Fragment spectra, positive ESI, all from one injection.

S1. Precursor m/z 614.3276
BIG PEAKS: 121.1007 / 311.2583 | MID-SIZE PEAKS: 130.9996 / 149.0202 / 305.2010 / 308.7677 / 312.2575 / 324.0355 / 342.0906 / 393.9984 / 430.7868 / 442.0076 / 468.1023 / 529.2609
Fragments with one fitting formula: 121.1007 C9H13+. No confident formula. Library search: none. Observed at 361 s.

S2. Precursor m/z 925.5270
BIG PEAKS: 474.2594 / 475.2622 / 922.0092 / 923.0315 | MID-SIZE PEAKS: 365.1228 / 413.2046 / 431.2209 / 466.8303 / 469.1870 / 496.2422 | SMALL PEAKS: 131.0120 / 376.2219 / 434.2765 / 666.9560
Tentatively the lipid LPE 16:1 (C21H42NO7P, [2M+Na]+). This ion alone may not settle the call. Observed at 379 s.

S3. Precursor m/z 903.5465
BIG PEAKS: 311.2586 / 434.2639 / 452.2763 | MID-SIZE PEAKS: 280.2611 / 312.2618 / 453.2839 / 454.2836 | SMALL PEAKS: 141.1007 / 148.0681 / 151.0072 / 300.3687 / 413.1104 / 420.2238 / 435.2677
Tentative composition C42H85N2O14P2+. This scan alone may not settle the call. Observed at 379 s.
Peak formulas, by exact mass: 141.1007 C7H13N2O+; 280.2611 C18H34NO+

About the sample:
Sample origin: Achromobacter xylosoxidans
MS platform: maXis
Preparation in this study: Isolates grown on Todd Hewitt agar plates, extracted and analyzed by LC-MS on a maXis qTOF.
Medium: Todd Hewitt agar
Material: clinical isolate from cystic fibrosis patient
Title: CF Strains Todd Hewitt Agar
Keywords: Cystic fibrosis, bacterial isolates
Repository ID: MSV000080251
